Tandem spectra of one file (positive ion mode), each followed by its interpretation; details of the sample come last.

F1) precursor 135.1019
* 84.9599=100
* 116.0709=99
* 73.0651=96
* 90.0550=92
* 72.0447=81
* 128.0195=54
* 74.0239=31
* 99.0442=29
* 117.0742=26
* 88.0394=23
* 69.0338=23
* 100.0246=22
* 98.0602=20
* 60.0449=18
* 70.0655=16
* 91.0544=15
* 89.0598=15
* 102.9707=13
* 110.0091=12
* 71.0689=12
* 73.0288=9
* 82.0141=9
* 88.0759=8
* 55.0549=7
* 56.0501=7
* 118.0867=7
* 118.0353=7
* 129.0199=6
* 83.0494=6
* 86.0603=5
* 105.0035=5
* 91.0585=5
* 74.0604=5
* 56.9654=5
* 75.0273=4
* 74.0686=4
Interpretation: Mass differences fit C2H6O to 89.0598. By mass alone: 90.0550 C3H8NO2+, 89.0598 C4H9O2+, 88.0759 C4H10NO+, 73.0651 C4H9O+, 70.0655 C4H8N+, 60.0449 C2H6NO+, 56.0501 C3H6N+. Formula: undetermined. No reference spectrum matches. Retention 13 s.

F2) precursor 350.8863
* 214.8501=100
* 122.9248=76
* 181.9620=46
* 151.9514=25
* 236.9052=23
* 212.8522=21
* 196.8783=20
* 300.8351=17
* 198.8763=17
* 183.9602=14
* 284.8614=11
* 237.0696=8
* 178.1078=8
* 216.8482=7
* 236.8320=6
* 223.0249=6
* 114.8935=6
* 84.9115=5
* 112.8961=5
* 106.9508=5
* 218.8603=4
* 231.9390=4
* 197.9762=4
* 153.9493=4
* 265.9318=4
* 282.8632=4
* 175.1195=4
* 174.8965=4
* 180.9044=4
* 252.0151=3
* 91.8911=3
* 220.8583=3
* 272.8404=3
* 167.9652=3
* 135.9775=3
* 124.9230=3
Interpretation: Likely inorganic or metal-containing ion. Confidence 0.80. Retention 13 s.

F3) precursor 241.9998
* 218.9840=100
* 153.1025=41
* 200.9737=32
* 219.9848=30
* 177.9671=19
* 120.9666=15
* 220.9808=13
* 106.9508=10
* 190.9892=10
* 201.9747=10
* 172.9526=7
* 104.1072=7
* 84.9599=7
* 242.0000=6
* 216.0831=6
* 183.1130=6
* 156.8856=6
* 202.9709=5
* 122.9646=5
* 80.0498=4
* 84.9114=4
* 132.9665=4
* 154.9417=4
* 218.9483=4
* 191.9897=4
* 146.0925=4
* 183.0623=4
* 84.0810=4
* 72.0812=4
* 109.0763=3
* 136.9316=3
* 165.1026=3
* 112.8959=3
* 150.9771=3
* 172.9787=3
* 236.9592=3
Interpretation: Likely inorganic or metal-containing ion. Confidence 0.80. Retention 14 s.

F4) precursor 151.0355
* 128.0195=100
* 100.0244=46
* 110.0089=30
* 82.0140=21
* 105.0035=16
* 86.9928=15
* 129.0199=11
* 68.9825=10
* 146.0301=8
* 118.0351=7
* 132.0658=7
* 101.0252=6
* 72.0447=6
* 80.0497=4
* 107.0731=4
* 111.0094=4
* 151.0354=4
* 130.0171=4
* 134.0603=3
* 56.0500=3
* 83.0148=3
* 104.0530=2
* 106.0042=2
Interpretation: Reads as magnesium adduct ion (MgC5H7N2O2+). Confidence 0.79. Retention 14 s.

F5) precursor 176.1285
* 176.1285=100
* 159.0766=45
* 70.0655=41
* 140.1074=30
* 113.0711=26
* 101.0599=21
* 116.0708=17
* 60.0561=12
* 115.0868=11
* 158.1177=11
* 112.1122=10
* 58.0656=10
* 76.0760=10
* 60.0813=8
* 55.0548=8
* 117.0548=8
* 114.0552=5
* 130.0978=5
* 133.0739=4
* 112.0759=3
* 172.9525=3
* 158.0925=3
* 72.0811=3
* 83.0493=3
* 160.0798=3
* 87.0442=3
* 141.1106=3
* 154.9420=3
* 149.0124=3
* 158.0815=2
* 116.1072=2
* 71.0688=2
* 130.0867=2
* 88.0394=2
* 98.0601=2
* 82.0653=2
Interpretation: Ion C8H18NO3+, likely [M+H]+ of C8H17NO3; structure open. Confidence 0.98. Retention 15 s.
Annotated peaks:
- 55.0548 C4H7+
- 58.0656 C3H8N+
- 60.0813 C3H10N+
- 70.0655 C4H8N+
- 72.0811 C4H10N+
- 76.0760 C3H10NO+
- 82.0653 C5H8N+ (C3H10O3 lost)
- 83.0493 C5H7O+ (C3H11NO2 lost)
- 87.0442 C4H7O2+ (C4H11NO lost)
- 88.0394 C3H6NO2+ (C5H12O lost)
- 98.0601 C5H8NO+ (C3H10O2 lost)
- 101.0599 C5H9O2+ (C3H9NO lost)
- 112.0759 C6H10NO+ (C2H8O2 lost)
- 112.1122 C7H14N+ (CH2O2 + H2O lost)
- 114.0552 C5H8NO2+ (C3H10O lost)
- 116.0708 C5H10NO2+ (C3H8O lost)
- 116.1072 C6H14NO+ (C2H4O2 lost)
- 117.0548 C5H9O3+ (C3H9N lost)
- 130.0867 C6H12NO2+ (C2H6O lost)
- 140.1074 C8H14NO+ (2 H2O lost)
- 158.1177 C8H16NO2+ (H2O lost)
- 176.1285 precursor
Chance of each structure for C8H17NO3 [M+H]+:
- 5-(2-hydroxypropylamino)pentanoic acid, CC(O)CNCCCCC(=O)O 24%
- 5-(3-hydroxypropylamino)pentanoic acid, O=C(O)CCCCNCCCO 4%
- something else 72%

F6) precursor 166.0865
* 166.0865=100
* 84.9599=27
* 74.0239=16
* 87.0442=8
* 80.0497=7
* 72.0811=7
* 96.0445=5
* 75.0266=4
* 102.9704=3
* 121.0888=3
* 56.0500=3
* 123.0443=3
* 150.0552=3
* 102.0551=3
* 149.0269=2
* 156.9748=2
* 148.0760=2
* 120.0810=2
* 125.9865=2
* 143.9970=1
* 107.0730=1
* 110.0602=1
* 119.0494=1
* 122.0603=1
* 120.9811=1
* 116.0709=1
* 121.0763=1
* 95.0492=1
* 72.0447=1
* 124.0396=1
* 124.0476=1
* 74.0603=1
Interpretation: Ion formula C9H12NO2+; adduct and structure open. A better scan would help confirm this. Confidence 0.97. Retention 16 s.
Annotated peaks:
- 56.0500 C3H6N+
- 74.0239 C2H4NO2+ (C7H8 lost)
- 80.0497 C5H6N+ (C4H6O2 lost)
- 87.0442 C4H7O2+ (C5H5N lost)
- 96.0445 C5H6NO+ (C4H6O lost)
- 102.0551 C4H8NO2+ (C5H4 lost)
- 120.0810 C8H10N+ (CH2O2 lost)
- 121.0888 C8H11N+•
- 123.0443 C7H7O2+ (C2H5N lost)
- 148.0760 C9H10NO+ (H2O lost)
- 150.0552 C8H8NO2+ (CH4 lost)
- 166.0865 precursor

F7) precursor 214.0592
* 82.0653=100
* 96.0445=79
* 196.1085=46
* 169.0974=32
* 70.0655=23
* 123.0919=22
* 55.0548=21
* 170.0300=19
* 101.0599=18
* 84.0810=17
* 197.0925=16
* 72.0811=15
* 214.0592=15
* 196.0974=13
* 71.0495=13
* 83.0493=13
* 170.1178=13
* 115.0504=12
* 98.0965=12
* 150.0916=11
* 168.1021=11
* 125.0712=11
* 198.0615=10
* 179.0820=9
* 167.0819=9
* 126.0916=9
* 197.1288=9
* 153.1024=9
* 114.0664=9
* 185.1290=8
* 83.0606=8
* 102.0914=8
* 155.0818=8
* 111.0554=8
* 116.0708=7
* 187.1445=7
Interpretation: Tentative composition C6H13KN3O3+. A better scan would help confirm this. Confidence 0.71. Retention 16 s.
Annotated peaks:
- 55.0548 C4H7+
- 70.0655 C4H8N+
- 71.0495 C4H7O+
- 72.0811 C4H10N+
- 82.0653 C5H8N+
- 83.0493 C5H7O+
- 83.0606 C4H7N2+
- 84.0810 C5H10N+
- 96.0445 C5H6NO+
- 98.0965 C6H12N+
- 101.0599 C5H9O2+
- 102.0914 C5H12NO+
- 111.0554 C5H7N2O+
- 114.0664 C4H8N3O+ (C2H5KO2 lost)
- 115.0504 C4H7N2O2+ (C2H6KNO lost)
- 116.0708 C5H10NO2+ (CH3KN2O lost)
- 125.0712 C6H9N2O+ (H4KNO2 lost)
- 214.0592 precursor
Chance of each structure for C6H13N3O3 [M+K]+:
- Citrulline, NC(=O)NCCCC(N)C(=O)O 18%
- something else 82%

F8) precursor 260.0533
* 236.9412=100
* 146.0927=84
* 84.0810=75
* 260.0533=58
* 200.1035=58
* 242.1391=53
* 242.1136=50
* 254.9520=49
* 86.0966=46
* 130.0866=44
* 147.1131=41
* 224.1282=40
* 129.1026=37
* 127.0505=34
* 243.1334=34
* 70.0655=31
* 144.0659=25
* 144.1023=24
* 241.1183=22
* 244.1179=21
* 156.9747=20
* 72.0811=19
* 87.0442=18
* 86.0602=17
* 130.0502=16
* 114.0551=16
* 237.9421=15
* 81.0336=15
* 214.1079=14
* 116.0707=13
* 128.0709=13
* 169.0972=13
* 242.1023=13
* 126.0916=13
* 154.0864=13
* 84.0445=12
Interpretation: Tentative composition C6H15NO8P+. A better scan would help confirm this. Retention 17 s.

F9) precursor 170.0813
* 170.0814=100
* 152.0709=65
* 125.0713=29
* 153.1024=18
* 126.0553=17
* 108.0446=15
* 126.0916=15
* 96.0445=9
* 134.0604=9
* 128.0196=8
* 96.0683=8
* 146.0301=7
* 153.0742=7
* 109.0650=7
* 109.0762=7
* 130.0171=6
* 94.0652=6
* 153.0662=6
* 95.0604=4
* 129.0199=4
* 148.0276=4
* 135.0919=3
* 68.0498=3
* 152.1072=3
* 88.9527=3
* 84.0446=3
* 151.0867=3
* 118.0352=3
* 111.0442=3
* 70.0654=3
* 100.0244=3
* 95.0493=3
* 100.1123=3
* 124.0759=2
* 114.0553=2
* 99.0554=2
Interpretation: Ion C8H12NO3+, likely [M+H]+ of C8H11NO3; structure open. Confidence 0.83. Retention 18 s.
Annotated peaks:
- 68.0498 C4H6N+
- 84.0446 C4H6NO+ (C4H6O2 lost)
- 94.0652 C6H8N+ (C2H4O3 lost)
- 96.0445 C5H6NO+ (C3H6O2 lost)
- 108.0446 C6H6NO+ (C2H6O2 lost)
- 109.0650 C7H9O+ (CH3NO2 lost)
- 126.0553 C6H8NO2+ (C2H4O lost)
- 126.0916 C7H12NO+ (CO2 lost)
- 134.0604 C8H8NO+ (2 H2O lost)
- 152.0709 C8H10NO2+ (H2O lost)
- 170.0814 precursor

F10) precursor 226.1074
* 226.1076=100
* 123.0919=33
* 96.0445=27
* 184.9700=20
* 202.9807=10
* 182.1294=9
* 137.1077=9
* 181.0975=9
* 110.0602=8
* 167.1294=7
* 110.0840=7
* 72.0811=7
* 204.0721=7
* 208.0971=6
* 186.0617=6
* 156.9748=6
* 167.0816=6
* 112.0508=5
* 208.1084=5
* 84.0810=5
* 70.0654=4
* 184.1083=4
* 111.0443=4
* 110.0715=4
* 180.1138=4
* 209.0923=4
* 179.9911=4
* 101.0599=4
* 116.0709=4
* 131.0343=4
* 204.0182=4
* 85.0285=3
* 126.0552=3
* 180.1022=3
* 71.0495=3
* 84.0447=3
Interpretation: Ion formula C11H16NO4+; adduct and structure open. A better scan would help confirm this. Retention 18 s.

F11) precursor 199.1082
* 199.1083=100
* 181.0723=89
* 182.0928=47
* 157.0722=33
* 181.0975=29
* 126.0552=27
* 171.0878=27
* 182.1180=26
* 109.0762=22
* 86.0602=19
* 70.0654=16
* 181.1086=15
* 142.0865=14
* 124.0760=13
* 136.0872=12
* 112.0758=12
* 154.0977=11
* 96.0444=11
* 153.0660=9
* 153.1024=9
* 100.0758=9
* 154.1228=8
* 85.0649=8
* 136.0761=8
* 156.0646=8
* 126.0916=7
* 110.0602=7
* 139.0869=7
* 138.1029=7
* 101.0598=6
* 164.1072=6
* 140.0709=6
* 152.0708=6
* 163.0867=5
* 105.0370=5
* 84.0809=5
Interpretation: Tentative composition C9H15N2O3+. A better scan would help confirm this. Retention 19 s.

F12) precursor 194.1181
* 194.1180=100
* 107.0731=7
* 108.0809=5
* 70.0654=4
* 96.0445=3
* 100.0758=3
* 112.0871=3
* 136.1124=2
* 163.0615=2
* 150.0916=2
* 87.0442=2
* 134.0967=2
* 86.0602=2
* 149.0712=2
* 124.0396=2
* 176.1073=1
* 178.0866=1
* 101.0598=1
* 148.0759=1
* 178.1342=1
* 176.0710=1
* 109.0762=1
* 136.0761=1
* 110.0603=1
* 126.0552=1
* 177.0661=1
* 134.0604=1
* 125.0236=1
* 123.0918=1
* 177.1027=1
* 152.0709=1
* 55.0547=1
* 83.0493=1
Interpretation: Ion C11H16NO2+, likely [M+H]+ of C11H15NO2; structure open. Confidence 0.72. Retention 19 s.
Annotated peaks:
- 55.0547 C4H7+
- 70.0654 C4H8N+
- 83.0493 C5H7O+
- 86.0602 C4H8NO+
- 87.0442 C4H7O2+
- 96.0445 C5H6NO+ (C6H10O lost)
- 100.0758 C5H10NO+ (C6H6O lost)
- 101.0598 C5H9O2+ (C6H7N lost)
- 107.0731 C7H9N+•
- 108.0809 C7H10N+ (C4H6O2 lost)
- 110.0603 C6H8NO+ (C5H8O lost)
- 124.0396 C6H6NO2+ (C5H10 lost)
- 126.0552 C6H8NO2+ (C5H8 lost)
- 134.0604 C8H8NO+ (C3H8O lost)
- 134.0967 C9H12N+ (C2H4O2 lost)
- 136.0761 C8H10NO+ (C3H6O lost)
- 136.1124 C9H14N+ (C2H2O2 lost)
- 148.0759 C9H10NO+ (C2H6O lost)
- 150.0916 C9H12NO+ (C2H4O lost)
- 152.0709 C8H10NO2+ (C3H6 lost)
- 176.1073 C11H14NO+ (H2O lost)
- 178.0866 C10H12NO2+ (CH4 lost)
- 194.1180 precursor

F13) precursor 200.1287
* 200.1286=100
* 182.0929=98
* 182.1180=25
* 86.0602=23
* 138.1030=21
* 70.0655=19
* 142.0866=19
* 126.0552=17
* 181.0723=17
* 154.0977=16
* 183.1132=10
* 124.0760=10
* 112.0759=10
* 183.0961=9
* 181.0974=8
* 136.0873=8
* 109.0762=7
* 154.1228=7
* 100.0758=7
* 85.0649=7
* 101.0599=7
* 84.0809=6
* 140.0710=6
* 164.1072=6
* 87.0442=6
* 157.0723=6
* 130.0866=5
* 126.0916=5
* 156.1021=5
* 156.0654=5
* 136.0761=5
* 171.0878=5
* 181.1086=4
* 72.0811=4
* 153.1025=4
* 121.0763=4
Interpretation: Ion C10H18NO3+, likely [M+H]+ of C10H17NO3; structure open. Retention 19 s.

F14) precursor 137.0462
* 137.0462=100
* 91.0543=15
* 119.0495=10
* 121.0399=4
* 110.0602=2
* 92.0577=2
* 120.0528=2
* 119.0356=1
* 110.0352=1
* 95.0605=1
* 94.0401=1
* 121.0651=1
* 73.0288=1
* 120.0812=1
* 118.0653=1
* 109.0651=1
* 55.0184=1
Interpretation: Ion formula C5H5N4O+; adduct and structure open. Retention 20 s.

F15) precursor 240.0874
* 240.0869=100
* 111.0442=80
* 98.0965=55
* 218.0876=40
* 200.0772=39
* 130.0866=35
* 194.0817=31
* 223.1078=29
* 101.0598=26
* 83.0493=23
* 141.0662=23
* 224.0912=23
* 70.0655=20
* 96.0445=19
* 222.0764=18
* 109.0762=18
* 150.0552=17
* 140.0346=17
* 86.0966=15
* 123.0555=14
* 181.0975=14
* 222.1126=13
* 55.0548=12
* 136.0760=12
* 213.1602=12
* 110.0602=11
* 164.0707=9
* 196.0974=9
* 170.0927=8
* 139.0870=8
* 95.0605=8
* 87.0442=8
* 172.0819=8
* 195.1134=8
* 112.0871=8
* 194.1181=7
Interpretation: Ion C11H14NO5+, likely [M+H]+ of C11H13NO5; structure open. Retention 22 s.

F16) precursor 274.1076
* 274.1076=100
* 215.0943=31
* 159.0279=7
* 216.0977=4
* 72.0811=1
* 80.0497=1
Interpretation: Tentative formulas, best first: C15H16NO4+ (61% of fragment height). Top candidate: [M+H]+ of C15H15NO4. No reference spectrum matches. Retention 23 s.

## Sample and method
Source: Homo sapiens
Mass spectrometer: Q Exactive
Study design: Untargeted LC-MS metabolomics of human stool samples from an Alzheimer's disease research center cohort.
Material: stool
Data set: U19 Stanford ADRC Samples
